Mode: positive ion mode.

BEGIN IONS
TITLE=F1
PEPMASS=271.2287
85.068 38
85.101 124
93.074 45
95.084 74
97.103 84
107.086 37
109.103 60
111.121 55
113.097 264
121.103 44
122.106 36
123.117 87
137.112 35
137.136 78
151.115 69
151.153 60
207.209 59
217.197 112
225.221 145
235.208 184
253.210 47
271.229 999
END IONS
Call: Likely formula C16H30O3 ([M+H]+, ion C16H31O3+). Confidence 0.88. tR 349 s.
Peak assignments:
m/z 271.229 precursor
m/z 235.208 C16H27O+ (2 H2O lost)
m/z 225.221 C15H29O+ (CH2O2 lost)
m/z 217.197 C16H25+ (3 H2O lost)
m/z 123.117 C9H15+
m/z 121.103 C9H13+
m/z 113.097 C7H13O+
m/z 109.103 C8H13+
m/z 107.086 C8H11+
m/z 97.103 C7H13+
m/z 85.101 C6H13+
Candidates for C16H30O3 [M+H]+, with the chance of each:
10-keto palmitic acid, CCCCCCC(=O)CCCCCCCCC(=O)O 0.26
other 0.74

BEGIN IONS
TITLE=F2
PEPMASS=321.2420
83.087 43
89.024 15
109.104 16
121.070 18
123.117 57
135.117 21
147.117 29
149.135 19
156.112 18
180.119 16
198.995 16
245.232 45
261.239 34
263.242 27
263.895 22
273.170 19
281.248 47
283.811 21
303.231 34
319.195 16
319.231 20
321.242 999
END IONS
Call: Best ion formula, uncertain: C20H33O3+. tR 359 s.

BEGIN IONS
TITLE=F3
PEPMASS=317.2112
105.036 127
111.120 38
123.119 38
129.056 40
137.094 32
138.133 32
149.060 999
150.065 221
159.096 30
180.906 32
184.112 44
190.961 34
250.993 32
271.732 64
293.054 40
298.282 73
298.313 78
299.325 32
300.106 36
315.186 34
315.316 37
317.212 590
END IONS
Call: Best ion formula, uncertain: C20H29O3+. This scan alone may not settle the call. Confidence 0.83. tR 355 s.
Peak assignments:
m/z 317.212 precursor
m/z 149.060 C9H9O2+
Candidates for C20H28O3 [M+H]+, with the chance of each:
hydroxyretinoate, CC(C=CC1=C(C)C(O)CCC1(C)C)=CC=CC(C)=CC(=O)O 0.14
other 0.86

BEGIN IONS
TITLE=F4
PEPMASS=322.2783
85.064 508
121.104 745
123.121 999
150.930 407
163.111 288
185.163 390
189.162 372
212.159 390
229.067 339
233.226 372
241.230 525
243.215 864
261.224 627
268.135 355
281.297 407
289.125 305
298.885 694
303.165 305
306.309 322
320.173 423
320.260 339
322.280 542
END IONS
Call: Best ion formula, uncertain: C20H36NO2+. This scan alone may not settle the call. tR 360 s.

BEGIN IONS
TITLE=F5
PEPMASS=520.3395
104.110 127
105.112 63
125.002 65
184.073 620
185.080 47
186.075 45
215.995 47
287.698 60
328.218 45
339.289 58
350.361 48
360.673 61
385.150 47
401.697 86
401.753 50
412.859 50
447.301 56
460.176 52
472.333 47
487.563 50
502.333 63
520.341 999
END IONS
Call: A weak lead: LPC 18:2, C26H50NO7P, [M+H]+. Confidence 0.59. tR 351 s.
Peak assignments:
m/z 520.341 precursor
m/z 502.333 C26H49NO6P+ (H2O lost)
m/z 339.289 C21H39O3+
m/z 185.080 C9H13O4+
m/z 184.073 C5H15NO4P+
m/z 125.002 C2H6O4P+

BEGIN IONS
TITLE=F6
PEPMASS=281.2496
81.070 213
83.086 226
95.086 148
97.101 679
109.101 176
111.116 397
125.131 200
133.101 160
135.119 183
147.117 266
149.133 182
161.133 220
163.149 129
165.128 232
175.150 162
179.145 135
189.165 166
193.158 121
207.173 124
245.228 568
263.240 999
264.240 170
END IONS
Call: Likely formula C18H32O2 ([M+H]+, ion C18H33O2+). Class: Fatty Acyls. Confidence 0.82. tR 356 s.
Peak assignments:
m/z 263.240 C18H31O+ (H2O lost)
m/z 245.228 C18H29+ (2 H2O lost)
m/z 207.173 C14H23O+ (C4H10O lost)
m/z 193.158 C13H21O+ (C5H12O lost)
m/z 179.145 C12H19O+
m/z 165.128 C11H17O+
m/z 163.149 C12H19+
m/z 149.133 C11H17+
m/z 147.117 C11H15+
m/z 135.119 C10H15+
m/z 133.101 C10H13+
m/z 111.116 C8H15+
m/z 109.101 C8H13+
m/z 97.101 C7H13+
m/z 95.086 C7H11+
m/z 83.086 C6H11+
m/z 81.070 C6H9+

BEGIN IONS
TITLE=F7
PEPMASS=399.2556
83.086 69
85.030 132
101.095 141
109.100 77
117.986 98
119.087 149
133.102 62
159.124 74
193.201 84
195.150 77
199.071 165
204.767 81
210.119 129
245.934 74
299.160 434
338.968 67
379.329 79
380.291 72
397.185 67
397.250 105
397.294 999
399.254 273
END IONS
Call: Best ion formula, uncertain: C18H40O7P+. This scan alone may not settle the call. tR 357 s.

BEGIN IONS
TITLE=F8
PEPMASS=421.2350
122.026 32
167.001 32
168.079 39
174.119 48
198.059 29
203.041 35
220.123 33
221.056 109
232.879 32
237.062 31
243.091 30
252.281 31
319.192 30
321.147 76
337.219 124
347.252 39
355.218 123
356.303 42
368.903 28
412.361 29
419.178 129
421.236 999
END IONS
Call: Best ion formula, uncertain: C18H39NaO7P+. tR 357 s.

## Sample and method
Source: Homo sapiens
Instrument: impact
Study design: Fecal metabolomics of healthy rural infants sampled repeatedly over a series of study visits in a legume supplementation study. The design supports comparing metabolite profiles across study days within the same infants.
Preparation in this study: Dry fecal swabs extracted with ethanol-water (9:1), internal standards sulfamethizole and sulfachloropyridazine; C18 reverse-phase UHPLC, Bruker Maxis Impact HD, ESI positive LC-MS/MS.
Run details: extract: ethanol-water (9:1); material: feces; time: day 6; method: C18 reverse phase, ESI positive, Maxis Impact HD; clinical group: healthy
Dataset: Malawi Legume Study
MassIVE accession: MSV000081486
